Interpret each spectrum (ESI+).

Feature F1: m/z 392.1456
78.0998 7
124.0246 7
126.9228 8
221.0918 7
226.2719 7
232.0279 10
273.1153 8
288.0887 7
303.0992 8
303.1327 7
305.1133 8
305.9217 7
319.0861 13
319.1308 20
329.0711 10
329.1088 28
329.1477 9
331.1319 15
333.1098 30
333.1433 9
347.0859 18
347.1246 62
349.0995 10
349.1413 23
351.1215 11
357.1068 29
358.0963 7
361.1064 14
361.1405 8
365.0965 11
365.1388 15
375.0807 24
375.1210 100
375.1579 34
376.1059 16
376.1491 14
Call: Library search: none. Formula: undetermined. Precursor loses H2O + NH3 to 357.1068, CH3NO to 347.1246. It comes off at 0.9 min.

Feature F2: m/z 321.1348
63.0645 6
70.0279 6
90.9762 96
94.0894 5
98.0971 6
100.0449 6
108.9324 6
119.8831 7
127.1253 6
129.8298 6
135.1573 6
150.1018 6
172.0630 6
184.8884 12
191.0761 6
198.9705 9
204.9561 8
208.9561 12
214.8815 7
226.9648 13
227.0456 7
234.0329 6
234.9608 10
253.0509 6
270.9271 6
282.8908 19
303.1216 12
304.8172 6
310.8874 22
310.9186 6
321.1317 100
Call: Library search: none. Formula: undetermined. Low-mass fragments fit 150.1018 C8H12N3+, 70.0279 C3H4NO+. It comes off at 0.6 min.

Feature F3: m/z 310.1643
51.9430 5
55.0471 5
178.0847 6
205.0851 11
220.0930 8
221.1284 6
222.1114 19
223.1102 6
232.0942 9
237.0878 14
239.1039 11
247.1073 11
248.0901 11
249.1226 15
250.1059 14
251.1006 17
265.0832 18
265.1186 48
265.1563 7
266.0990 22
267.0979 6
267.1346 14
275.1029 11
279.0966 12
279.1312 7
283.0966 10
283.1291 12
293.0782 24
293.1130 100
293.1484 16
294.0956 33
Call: Tentative composition C16H24NO5+. This ion alone may not settle the call. Some main peaks are unassigned, so the spectrum may be mixed. It comes off at 1.1 min.

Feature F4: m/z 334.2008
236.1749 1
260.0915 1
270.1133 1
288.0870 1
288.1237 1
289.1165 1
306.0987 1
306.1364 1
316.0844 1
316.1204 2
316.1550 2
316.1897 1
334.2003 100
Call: Tentative composition C19H28NO4+. This scan alone may not settle the call. It comes off at 0.7 min.

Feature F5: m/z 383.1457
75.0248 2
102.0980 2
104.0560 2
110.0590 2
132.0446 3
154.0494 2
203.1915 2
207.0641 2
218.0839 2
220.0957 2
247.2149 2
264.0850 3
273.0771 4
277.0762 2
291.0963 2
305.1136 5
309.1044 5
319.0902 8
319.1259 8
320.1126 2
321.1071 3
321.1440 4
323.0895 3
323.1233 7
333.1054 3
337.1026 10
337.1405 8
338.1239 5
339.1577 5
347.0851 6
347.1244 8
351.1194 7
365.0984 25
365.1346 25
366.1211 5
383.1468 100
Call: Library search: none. Formula: undetermined. Precursor loses H2O to 365.1346, 2 H2O to 347.1244, CH2O2 to 337.1405, C2H6O to 337.1026. Low-mass fragments fit 154.0494 C7H8NO3+. It comes off at 0.9 min.

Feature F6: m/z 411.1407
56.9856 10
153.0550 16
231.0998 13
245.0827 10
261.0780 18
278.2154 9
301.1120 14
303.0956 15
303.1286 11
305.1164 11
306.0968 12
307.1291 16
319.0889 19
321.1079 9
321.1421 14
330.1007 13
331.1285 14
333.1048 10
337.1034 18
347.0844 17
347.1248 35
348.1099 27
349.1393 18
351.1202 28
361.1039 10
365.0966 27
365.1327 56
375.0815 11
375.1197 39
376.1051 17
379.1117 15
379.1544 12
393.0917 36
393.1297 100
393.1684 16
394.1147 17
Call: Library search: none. Formula: undetermined. Precursor loses H2O to 393.1297, 2 H2O to 375.1197, CH2O2 + H2O to 347.1248. It comes off at 1.5 min.

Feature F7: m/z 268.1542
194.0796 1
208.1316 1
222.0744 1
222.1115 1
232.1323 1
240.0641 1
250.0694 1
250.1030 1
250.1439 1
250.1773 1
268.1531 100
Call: Tentative composition C14H22NO4+. It comes off at 1.6 min.

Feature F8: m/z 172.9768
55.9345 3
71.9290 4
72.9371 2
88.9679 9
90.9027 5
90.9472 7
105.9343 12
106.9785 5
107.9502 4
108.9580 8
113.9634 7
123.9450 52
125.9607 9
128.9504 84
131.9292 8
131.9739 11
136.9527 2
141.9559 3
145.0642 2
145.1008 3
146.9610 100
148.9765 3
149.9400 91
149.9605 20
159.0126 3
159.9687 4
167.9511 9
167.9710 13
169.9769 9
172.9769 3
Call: Likely inorganic or metal-containing ion. Estimated probability 0.80. It comes off at 0.8 min.

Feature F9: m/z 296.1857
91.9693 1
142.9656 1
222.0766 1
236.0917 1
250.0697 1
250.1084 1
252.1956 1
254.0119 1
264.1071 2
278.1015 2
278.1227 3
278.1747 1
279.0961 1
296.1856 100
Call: Tentative composition C16H26NO4+. This scan alone may not settle the call. It comes off at 0.8 min.

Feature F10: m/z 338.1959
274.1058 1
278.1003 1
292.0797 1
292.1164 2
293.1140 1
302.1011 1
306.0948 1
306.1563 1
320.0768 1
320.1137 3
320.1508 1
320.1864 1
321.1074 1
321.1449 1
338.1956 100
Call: Tentative composition C18H28NO5+. This ion alone may not settle the call. It comes off at 0.7 min.

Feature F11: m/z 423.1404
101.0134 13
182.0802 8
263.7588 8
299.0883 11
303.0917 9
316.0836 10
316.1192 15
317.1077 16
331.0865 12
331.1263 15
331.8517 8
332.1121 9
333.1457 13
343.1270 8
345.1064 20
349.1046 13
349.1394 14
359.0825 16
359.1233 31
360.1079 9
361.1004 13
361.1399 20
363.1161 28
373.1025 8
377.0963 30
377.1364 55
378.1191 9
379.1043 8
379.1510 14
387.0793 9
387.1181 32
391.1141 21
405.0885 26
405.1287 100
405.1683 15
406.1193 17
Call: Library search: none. Formula: undetermined. Precursor loses H2O to 405.1287, CH4O to 391.1141, 2 H2O to 387.1181, CH2O2 + H2O to 359.1233. It comes off at 1.3 min.

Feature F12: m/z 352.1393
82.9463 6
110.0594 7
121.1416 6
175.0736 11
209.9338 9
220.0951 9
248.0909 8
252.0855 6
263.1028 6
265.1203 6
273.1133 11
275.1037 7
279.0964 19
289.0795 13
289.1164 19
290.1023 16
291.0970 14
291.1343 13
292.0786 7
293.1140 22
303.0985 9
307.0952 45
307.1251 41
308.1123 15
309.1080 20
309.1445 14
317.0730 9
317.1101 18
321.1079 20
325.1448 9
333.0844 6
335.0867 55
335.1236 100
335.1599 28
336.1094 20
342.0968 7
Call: Likely metal adduct ion. Estimated probability 0.56. It comes off at 0.9 min.

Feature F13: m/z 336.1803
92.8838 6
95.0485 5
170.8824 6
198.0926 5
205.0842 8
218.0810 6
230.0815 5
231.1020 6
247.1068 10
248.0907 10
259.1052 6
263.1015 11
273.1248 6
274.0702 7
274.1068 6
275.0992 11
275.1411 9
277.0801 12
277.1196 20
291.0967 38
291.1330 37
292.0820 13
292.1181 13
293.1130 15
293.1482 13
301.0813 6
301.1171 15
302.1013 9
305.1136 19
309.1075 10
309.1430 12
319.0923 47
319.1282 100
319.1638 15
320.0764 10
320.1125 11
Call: Tentative composition C18H26NO5+. This spectrum alone may not be enough to confirm it. Some main peaks are unassigned, so the spectrum may be mixed. It comes off at 1.3 min.

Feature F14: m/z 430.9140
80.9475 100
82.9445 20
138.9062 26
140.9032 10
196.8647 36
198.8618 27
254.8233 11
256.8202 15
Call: Likely inorganic or metal-containing ion. Estimated probability 0.80. It comes off at 0.6 min.

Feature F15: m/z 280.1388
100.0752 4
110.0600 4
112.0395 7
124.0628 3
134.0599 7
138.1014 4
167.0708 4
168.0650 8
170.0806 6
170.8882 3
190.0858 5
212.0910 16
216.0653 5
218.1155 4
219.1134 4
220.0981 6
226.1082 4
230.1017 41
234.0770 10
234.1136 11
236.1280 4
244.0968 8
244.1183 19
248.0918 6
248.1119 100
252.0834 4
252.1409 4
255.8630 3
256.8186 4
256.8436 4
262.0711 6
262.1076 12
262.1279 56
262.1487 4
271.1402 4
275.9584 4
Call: C11H22NO7+; most likely C11H21NO7 as [M+H]+. No structure assigned. Estimated probability 0.71. It comes off at 0.9 min.
Fragment ions: 100.0752: C5H10NO+ (C6H12O6 lost) | 110.0600: C6H8NO+ (C5H14O6 lost) | 112.0395: C5H6NO2+ (C6H16O5 lost) | 134.0599: C8H8NO+ (C3H14O6 lost) | 168.0650: C8H10NO3+ (C3H12O4 lost) | 170.0806: C8H12NO3+ (C3H10O4 lost) | 190.0858: C11H12NO2+ (H10O5 lost) | 212.0910: C10H14NO4+ (CH8O3 lost) | 230.1017: C10H16NO5+ (CH6O2 lost) | 248.1119: C10H18NO6+ (CH4O lost) | 262.1279: C11H20NO6+ (H2O lost)
Candidates for C11H21NO7 [M+H]+, with the chance of each: 0.29 COC1OC(C)C(NC(=O)C(O)CCO)C(O)C1O | 0.09 COC1C(O)OC(C)C(NC(=O)C(O)CCO)C1O | 0.03 COCCCNC(=O)C1OC(CO)C(O)C(O)C1O | 0.59 not listed

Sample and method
Source given for the study: environmental samples
Instrument: Q Exactive
Setting: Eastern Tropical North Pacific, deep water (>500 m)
Material: deep seawater dissolved organic matter
Title: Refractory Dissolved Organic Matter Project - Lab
Tags: dissolved organic matter
